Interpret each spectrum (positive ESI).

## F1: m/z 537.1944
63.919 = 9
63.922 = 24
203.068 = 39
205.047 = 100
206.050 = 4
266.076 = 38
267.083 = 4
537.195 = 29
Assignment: Unassigned. RT 1.4 min.

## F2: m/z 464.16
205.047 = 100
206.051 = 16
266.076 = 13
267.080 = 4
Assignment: [M+Na]+ of C21H28O10; best candidate, uncertain: COc1cc(C(O)C(CO)Oc2c(OC)cc(C(O)C(O)CO)cc2OC)ccc1O. What was isolated is the M+1 isotope of that ion. Estimated probability 0.55. RT 1.5 min.

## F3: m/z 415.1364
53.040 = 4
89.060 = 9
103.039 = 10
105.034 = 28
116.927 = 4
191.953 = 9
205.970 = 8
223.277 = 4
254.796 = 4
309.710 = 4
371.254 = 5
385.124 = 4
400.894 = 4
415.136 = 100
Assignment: Fragments with one fitting formula: 103.039 C4H7O3+, 89.060 C4H9O2+. Often a marker: 89.060 (polyethylene glycol unit); isomers are possible. RT 1.6 min.

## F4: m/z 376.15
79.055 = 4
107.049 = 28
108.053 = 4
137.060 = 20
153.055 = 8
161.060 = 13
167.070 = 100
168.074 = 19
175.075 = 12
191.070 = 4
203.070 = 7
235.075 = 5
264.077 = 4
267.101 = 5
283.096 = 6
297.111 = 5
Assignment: Fragments with one fitting formula: 153.055 C8H9O3+, 107.049 C7H7O+. RT 1.7 min.

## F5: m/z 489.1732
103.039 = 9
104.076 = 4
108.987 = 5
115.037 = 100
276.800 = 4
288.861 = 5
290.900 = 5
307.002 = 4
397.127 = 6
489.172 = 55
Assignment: Fragments with one fitting formula: 103.039 C4H7O3+. RT 1.8 min.

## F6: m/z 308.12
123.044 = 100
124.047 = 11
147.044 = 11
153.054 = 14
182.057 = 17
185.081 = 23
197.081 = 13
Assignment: C16H19O6+; most likely C16H18O6 as [M+H]+. No structure assigned. What was isolated is the M+1 isotope of that ion. Estimated probability 0.72. RT 1.8 min.

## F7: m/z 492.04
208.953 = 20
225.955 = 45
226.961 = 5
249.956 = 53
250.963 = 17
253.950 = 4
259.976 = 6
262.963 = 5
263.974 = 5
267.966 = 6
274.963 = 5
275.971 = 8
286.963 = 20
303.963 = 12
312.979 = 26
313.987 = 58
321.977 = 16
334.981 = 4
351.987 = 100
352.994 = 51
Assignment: Likely inorganic or metal-containing ion. Estimated probability 0.65. RT 1.9 min.

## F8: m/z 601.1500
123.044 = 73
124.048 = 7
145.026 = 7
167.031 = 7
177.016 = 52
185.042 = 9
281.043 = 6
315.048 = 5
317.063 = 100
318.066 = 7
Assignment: Fragments with one fitting formula: 123.044 C7H7O2+. RT 2.0 min.

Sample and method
Organism: Euphorbiaceae
Mass spectrometer: Q-Exactive Plus
Preparation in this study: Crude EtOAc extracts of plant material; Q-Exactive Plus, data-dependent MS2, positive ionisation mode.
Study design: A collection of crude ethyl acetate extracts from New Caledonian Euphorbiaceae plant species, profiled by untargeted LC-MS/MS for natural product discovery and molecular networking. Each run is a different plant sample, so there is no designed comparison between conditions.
Material: plant crude extract
Setting: New Caledonia
Method: Q-Exactive Plus, ddMS2, positive mode
Extract: ethyl acetate
Data set: New Caledonian Euphorbiaceae part1
